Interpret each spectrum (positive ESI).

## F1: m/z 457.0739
457.0744	100	C20H18NaO11+ (precursor)
447.3564	10
326.0398	10	C15H11NaO7+•
325.0323	91	C15H10NaO7+
295.1529	12
204.0755	13
203.0700	95	C12H11O3+
175.0771	10
140.0696	9
85.0292	9	C4H5O2+
Tentatively avicularin, O=c1c(OC2OC(CO)C(O)C2O)c(-c2ccc(O)c(O)c2)oc2cc(O)cc(O)c12 or a related isomer (C20H18O11, [M+Na]+). RT = 2.7 min.
Ranked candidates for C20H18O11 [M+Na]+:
avicularin, O=c1c(OC2OC(CO)C(O)C2O)c(-c2ccc(O)c(O)c2)oc2cc(O)cc(O)c12 0.29
none of these 0.71

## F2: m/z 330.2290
330.2330	6
312.2162	8	C17H30NO4+
312.1857	2
302.1019	12
298.2005	6	C16H28NO4+
268.0178	4
255.1784	20
254.1751	100	C14H24NO3+
207.1261	3
132.0671	4
Tentative composition C17H32NO5+. A better scan would help confirm this. RT = 2.7 min

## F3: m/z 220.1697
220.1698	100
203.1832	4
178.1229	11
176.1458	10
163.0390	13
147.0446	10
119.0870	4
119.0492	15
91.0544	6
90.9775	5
C14H22NO+; most likely C14H21NO as [M+H]+. No structure assigned. RT = 2.8 min

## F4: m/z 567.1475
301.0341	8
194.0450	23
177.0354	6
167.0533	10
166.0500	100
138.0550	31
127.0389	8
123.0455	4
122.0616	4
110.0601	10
Low-mass fragments fit 138.0550 C7H8NO2+, 110.0601 C6H8NO+. No confident formula. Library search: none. RT = 2.8 min

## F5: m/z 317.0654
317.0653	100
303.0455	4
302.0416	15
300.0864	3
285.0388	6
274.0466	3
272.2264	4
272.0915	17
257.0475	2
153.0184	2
Tentative composition C16H13O7+. RT = 2.8 min

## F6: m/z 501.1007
501.1005	100	C22H22NaO12+ (precursor)
340.0490	5
339.0471	23	C16H12NaO7+
339.0087	1
338.0393	19	C16H11NaO7+•
230.1175	1
186.0470	1
185.0420	14	C6H10NaO5+
163.0414	1
85.0292	1	C4H5O2+
Tentatively Isorhamnetin-3-O-glucoside, COc1cc(-c2oc3cc(O)cc(O)c3c(=O)c2OC2OC(CO)C(O)C(O)C2O)ccc1O or a related isomer (C22H22O12, [M+Na]+). RT = 2.8 min.
Ranked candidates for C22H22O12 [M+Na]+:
Isorhamnetin-3-O-glucoside, COc1cc(-c2oc3cc(O)cc(O)c3c(=O)c2OC2OC(CO)C(O)C(O)C2O)ccc1O 0.64
Rhamnetin 3-galactoside, COc1cc(O)c2c(=O)c(OC3OC(CO)C(O)C(O)C3O)c(-c3ccc(O)c(O)c3)oc2c1 0.20
none of these 0.16

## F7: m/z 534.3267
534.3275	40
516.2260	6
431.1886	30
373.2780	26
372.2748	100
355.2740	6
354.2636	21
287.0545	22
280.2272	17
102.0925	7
Losses from the precursor: C6H10O5 to 372.2748, C6H12O6 to 354.2636. No confident formula. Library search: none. RT = 2.8 min

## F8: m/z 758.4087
589.3096	14	C31H45N2O9+
588.3017	22
345.1841	18
344.1818	100
268.1689	9	C18H22NO+
245.1314	14
229.1184	22	C10H17N2O4+
227.1030	63	C10H15N2O4+
217.1335	31	C13H17N2O+
199.1077	32	C9H15N2O3+
C37H56N7O10+; most likely C37H55N7O10 as [M+H]+. No structure assigned. Class: Carboxylic acids and derivatives. RT = 2.8 min.
Ranked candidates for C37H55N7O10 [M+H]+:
CC(NC(=O)C(N)C(C)C)C(=O)N1CCCC1C(=O)NC(Cc1ccccc1)C(=O)N1CCCC1C(=O)NC(CCC(=O)O)C(=O)NC(C(=O)O)C(C)C (in silico) 0.22
none of these 0.78

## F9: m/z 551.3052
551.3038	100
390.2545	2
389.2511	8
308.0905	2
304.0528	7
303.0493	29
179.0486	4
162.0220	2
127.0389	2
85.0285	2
The ion is C24H48NaO12+. This ion alone may not settle the call. RT = 2.8 min

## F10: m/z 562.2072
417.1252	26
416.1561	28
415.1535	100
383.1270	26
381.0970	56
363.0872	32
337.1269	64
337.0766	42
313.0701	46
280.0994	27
No confident formula. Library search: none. RT = 2.9 min

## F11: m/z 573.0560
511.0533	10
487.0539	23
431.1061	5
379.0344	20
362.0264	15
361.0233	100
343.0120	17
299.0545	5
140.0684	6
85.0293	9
Losses from the precursor: C3H2O3 to 487.0539. Low-mass fragments fit 85.0293 C4H5O2+. No confident formula. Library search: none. RT = 2.9 min

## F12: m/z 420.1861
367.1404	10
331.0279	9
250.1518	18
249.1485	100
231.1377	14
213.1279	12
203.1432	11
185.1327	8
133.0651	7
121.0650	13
Low-mass fragments fit 121.0650 C8H9O+. No confident formula. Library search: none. RT = 2.9 min

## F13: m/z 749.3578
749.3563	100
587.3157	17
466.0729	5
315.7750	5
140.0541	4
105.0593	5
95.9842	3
Tentative composition C33H58NaO17+. This ion alone may not settle the call. RT = 3.0 min

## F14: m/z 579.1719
433.1131	23	C21H21O10+
416.1058	24
415.1025	84	C21H19O9+
398.0951	27
397.0920	100	C21H17O8+
380.0847	21
379.0814	78
351.0866	35	C20H15O6+
283.0597	85	C16H11O5+
85.0286	27	C4H5O2+
[M+H]+ of C27H30O14; probably isovitexin 2''-O-rhamnoside, CC1OC(OC2C(c3c(O)cc4oc(-c5ccc(O)cc5)cc(=O)c4c3O)OC(CO)C(O)C2O)C(O)C(O)C1O or a near isomer. RT = 3.0 min

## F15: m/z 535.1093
288.0580	20
287.0546	100	C15H11O6+
163.0391	10	C9H7O3+
159.0313	3
127.0391	8	C6H7O3+
109.0286	4
97.0284	5	C5H5O2+
87.0080	2
85.0294	6	C4H5O2+
81.0337	3
Tentatively UNII-Y21Y84KXUM, O=C(O)CC(=O)OCC1OC(Oc2c(-c3ccc(O)cc3)oc3cc(O)cc(O)c3c2=O)C(O)C(O)C1O or a related isomer (C24H22O14, [M+H]+). Class: Flavonoids. RT = 3.0 min.
Ranked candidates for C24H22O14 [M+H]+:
UNII-Y21Y84KXUM, O=C(O)CC(=O)OCC1OC(Oc2c(-c3ccc(O)cc3)oc3cc(O)cc(O)c3c2=O)C(O)C(O)C1O 0.67
none of these 0.33

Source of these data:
Organism: Zea mays
Instrument: Q-Exactive
Preparation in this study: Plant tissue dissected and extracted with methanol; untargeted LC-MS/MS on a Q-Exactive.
Extract: methanol
Material: corn plant tissue
Treatment: untreated control
Project: Corn-Bacillus Interaction V
MassIVE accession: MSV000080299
